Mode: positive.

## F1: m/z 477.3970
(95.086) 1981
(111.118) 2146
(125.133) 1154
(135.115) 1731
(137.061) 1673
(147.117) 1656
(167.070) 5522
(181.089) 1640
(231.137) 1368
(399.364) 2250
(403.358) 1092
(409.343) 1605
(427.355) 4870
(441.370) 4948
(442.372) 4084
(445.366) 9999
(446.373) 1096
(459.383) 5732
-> Losses from the precursor: H2O to 459.383. Fragments with one fitting formula: 95.086 C7H11+. tR 804 s.

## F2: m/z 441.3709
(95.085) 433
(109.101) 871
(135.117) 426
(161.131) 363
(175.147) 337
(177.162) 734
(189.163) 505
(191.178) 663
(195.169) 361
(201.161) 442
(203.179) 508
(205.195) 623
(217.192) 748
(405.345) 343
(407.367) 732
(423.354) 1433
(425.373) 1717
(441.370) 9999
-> The ion is C30H49O2+. Estimated probability 1.00. tR 804 s.
Annotated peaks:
441.370 = C30H49O2+ precursor
217.192 = C16H25+
203.179 = C15H23+
191.178 = C14H23+
189.163 = C14H21+
177.162 = C13H21+
175.147 = C13H19+
109.101 = C8H13+
95.085 = C7H11+

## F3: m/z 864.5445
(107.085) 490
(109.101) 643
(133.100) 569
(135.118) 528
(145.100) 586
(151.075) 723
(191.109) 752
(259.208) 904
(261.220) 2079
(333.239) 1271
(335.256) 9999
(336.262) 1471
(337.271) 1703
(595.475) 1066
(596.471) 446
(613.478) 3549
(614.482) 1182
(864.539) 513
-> Fragments with one fitting formula: 145.100 C11H13+, 109.101 C8H13+. tR 804 s.

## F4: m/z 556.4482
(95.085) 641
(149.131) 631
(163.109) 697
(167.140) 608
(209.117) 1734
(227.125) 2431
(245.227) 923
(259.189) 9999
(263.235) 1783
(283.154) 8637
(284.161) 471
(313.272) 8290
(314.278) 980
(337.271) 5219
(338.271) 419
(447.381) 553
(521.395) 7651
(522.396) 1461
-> Fragments with one fitting formula: 95.085 C7H11+. tR 805 s.

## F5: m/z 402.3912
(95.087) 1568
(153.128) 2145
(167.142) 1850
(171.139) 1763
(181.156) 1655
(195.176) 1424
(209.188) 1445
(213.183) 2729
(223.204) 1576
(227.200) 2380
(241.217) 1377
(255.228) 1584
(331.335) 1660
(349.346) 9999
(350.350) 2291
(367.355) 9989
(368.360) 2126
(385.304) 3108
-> Likely formula C24H48O3 ([M+NH4]+, ion C24H52NO3+). tR 806 s.

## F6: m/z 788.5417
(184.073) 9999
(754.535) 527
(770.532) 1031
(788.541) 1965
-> Likely the lipid PS 36:2 (C42H78NO10P, [M+H]+). Estimated probability 0.82. tR 807 s.
Annotated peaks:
788.541 = C42H79NO10P+ precursor
184.073 = C5H15NO4P+

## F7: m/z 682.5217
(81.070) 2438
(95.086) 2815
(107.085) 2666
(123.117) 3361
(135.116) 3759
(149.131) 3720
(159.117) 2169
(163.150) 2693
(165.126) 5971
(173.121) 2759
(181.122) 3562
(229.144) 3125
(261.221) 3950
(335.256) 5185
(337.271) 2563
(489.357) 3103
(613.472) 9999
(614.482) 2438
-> Ion formula probably C39H72NO8+. This scan alone may not settle the call. Estimated probability 0.84. tR 809 s.
Annotated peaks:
337.271 = C21H37O3+
335.256 = C21H35O3+
229.144 = C15H19NO+•
181.122 = C11H17O2+
165.126 = C11H17O+
123.117 = C9H15+
107.085 = C8H11+
81.070 = C6H9+

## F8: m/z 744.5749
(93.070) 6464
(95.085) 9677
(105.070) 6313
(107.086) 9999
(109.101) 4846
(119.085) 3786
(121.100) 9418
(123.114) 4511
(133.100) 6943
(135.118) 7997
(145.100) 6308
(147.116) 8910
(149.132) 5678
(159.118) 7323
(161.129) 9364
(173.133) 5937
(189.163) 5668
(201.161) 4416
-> Ion formula probably C45H78NO7+. Estimated probability 0.67. tR 810 s.
Annotated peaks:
201.161 = C15H21+
189.163 = C14H21+
145.100 = C11H13+
119.085 = C9H11+
109.101 = C8H13+
105.070 = C8H9+
95.085 = C7H11+
93.070 = C7H9+

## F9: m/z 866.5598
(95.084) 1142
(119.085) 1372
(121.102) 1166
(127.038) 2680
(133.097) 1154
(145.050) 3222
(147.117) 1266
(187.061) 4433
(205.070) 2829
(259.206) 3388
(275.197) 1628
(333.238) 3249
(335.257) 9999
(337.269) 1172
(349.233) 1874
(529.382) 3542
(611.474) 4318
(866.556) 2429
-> Fragments with one fitting formula: 127.038 C6H7O3+, 119.085 C9H11+, 95.084 C7H11+. tR 811 s.

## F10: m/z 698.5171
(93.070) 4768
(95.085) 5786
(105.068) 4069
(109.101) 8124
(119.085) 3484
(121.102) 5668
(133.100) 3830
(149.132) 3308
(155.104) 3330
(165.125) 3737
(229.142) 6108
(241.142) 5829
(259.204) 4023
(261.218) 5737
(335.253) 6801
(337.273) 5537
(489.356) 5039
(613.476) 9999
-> Fragments with one fitting formula: 119.085 C9H11+, 109.101 C8H13+, 105.068 C8H9+, 95.085 C7H11+, 93.070 C7H9+. tR 812 s.

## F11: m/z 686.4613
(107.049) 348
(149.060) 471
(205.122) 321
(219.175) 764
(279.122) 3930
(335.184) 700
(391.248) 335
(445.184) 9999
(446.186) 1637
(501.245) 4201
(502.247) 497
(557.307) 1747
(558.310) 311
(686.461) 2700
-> Ion formula probably C40H64NO8+. Estimated probability 0.77. tR 814 s.
Annotated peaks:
686.461 = C40H64NO8+ precursor
557.307 = C32H45O8+
501.245 = C28H37O8+
445.184 = C24H29O8+
335.184 = C19H27O5+
279.122 = C18H17NO2+•

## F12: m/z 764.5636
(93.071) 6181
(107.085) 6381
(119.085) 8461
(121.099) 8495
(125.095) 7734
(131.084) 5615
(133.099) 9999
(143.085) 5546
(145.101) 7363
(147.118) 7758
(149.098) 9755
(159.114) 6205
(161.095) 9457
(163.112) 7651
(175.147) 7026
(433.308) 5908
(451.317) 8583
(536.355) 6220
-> Fragments with one fitting formula: 143.085 C11H11+, 131.084 C10H11+, 125.095 C8H13O+, 119.085 C9H11+, 107.085 C8H11+. tR 814 s.

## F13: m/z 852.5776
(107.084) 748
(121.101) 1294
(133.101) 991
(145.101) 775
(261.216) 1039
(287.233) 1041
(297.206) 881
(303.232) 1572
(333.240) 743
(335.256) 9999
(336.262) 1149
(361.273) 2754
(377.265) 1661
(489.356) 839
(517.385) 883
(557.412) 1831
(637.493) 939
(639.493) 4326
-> Fragments with one fitting formula: 145.101 C11H13+, 107.084 C8H11+. tR 816 s.

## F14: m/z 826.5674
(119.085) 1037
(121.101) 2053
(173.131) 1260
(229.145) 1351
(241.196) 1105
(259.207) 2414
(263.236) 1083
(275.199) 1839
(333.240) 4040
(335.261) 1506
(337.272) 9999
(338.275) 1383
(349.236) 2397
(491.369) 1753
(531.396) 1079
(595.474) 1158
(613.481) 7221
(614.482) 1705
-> Fragments with one fitting formula: 173.131 C13H17+, 119.085 C9H11+. tR 816 s.

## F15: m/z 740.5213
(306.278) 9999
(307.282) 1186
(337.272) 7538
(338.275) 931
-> Likely LNAPE 18:2/N-18:2, CCCCCC=CCC=CCCCCCCCC(=O)NCCOP(=O)(O)OCC(O)COC(=O)CCCCCCCC=CCC=CCCCCC or a close isomer (C41H74NO8P, [M+H]+). Likely class: Glycerophospholipids. Estimated probability 0.74. tR 817 s.
Annotated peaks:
337.272 = C21H37O3+
306.278 = C20H36NO+
Candidates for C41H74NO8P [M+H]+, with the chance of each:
LNAPE 18:2/N-18:2, CCCCCC=CCC=CCCCCCCCC(=O)NCCOP(=O)(O)OCC(O)COC(=O)CCCCCCCC=CCC=CCCCCC 0.74
not listed 0.26

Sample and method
Organism: Euphorbia lagascae
Acquired on: maXis
Preparation in this study: Frozen whole plants ground, extracted with ethyl acetate then acetonitrile under sonication, redissolved at 10 mg/ml in methanol/acetonitrile 3:7 with ammonium formate; qTOF maXis II, ESI positive, reverse phase C18.
Sample: extract: ethyl acetate then acetonitrile; setting: botanical garden greenhouse; material: whole plant, pooled specimens; method: LC-MS/MS reverse phase C18, ESI positive, qTOF maXis II
Study: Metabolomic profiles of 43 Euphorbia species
